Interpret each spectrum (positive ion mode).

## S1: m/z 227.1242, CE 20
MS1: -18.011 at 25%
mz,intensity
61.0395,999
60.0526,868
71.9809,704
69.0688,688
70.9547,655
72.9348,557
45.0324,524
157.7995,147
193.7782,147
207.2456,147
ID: By mass alone: 69.0688 C5H9+, 45.0324 C2H5O+. Observed at 23.0 min.

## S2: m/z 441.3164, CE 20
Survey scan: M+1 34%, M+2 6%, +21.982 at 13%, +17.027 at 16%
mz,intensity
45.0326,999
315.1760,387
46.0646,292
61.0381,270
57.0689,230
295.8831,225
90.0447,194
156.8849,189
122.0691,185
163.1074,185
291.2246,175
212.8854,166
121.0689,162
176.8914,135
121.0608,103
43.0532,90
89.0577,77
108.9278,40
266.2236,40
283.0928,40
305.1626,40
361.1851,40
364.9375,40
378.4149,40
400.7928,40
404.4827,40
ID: Ion formula probably C25H45O6+. This scan alone may not settle the call. Much of the strong signal is not assigned to this ion. Observed at 23.1 min.

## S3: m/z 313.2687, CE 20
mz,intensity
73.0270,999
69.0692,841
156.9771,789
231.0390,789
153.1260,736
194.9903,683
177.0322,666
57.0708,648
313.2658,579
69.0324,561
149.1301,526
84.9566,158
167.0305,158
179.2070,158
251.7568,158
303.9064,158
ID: By mass alone: 73.0270 C3H5O2+, 69.0692 C5H9+, 57.0708 C4H9+. Observed at 23.2 min.

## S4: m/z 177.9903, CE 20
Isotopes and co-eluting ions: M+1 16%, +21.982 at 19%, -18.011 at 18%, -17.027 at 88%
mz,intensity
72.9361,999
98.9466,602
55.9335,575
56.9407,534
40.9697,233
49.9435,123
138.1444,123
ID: Reads as inorganic or metal-containing ion. Observed at 23.1 min.

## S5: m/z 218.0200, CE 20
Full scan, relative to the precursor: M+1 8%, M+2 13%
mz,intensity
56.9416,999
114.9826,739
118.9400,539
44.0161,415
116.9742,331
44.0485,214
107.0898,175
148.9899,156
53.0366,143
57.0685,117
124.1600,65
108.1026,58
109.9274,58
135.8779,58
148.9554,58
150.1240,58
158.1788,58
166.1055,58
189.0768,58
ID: Reads as inorganic or metal-containing ion. This scan alone may not settle the call. Observed at 23.1 min.

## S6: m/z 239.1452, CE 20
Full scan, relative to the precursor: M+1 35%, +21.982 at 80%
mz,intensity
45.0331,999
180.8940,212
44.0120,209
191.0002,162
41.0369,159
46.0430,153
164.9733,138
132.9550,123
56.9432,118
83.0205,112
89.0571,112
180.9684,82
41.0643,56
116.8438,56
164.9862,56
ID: By mass alone: 45.0331 C2H5O+, 41.0369 C3H5+. Observed at 23.0 min.

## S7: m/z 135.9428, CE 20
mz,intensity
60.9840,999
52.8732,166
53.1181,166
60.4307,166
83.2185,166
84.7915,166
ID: Reads as inorganic or metal-containing ion. This scan alone may not settle the call. Observed at 23.0 min.

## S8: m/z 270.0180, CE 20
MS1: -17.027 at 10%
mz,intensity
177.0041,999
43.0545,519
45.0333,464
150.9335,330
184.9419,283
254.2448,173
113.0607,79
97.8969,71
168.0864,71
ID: By mass alone: 45.0333 C2H5O+, 43.0545 C3H7+. Observed at 23.2 min.

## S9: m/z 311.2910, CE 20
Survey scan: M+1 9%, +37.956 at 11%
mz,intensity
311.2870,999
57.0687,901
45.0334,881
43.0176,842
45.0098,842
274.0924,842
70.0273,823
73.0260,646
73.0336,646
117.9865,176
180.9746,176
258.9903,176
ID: By mass alone: 70.0273 C3H4NO+, 57.0687 C4H9+, 45.0334 C2H5O+, 43.0176 C2H3O+. Observed at 23.3 min.

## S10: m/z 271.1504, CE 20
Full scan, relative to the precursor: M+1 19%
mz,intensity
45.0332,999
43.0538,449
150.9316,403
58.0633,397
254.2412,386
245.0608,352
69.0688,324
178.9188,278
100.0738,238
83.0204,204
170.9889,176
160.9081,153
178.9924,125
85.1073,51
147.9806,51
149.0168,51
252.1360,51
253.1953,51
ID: By mass alone: 69.0688 C5H9+, 58.0633 C3H8N+, 45.0332 C2H5O+, 43.0538 C3H7+. Observed at 23.1 min.

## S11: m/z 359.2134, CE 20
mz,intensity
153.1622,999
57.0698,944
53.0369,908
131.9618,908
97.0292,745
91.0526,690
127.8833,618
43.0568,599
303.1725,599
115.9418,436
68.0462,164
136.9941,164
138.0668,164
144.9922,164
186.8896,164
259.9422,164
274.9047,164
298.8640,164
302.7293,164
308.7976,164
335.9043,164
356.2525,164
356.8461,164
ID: By mass alone: 153.1622 C11H21+, 57.0698 C4H9+. Observed at 23.1 min.

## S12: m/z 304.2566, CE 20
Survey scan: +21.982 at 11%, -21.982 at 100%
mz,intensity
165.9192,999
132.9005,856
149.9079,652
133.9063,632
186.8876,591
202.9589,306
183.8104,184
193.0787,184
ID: Ion formula probably C18H35NNaO+. This ion alone may not settle the call. Much of the strong signal is not assigned to this ion. Observed at 22.9 min.

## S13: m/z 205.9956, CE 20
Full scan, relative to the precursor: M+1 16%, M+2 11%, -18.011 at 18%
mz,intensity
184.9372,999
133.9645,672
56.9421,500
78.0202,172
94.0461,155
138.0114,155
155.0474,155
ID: Reads as inorganic or metal-containing ion. Observed at 23.1 min.

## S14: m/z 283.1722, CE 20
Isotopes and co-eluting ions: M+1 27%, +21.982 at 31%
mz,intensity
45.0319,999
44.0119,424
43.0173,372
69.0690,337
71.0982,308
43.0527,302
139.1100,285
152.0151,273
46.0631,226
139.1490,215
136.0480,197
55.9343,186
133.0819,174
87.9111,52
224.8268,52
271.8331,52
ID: By mass alone: 139.1490 C10H19+, 69.0690 C5H9+, 46.0631 C2H8N+, 45.0319 C2H5O+, 43.0527 C3H7+, 43.0173 C2H3O+. Observed at 23.1 min.

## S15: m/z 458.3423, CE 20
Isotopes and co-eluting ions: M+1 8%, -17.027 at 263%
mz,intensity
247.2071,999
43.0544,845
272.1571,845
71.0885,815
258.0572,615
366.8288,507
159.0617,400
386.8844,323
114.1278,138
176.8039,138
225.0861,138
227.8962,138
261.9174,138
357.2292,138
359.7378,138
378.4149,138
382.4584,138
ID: Ion formula probably C25H48NO6+. This ion alone may not settle the call. Much of the strong signal is not assigned to this ion. Observed at 22.9 min.

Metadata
Source: Homo sapiens
Instrument: Bruker TIMS tof MS
Preparation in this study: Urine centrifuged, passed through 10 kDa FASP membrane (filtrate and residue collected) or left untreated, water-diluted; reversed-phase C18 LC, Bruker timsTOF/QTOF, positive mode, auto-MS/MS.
Material: urine
Extract: FASP filtrate
Run details: chromatography: Reversed phase; Bruker Intensity Solo 1.8 C18-2 (2.1 × 100 mm 1.8 μm 90 Å); factor: Metabolite peak Area; sample source: Urine
Dataset: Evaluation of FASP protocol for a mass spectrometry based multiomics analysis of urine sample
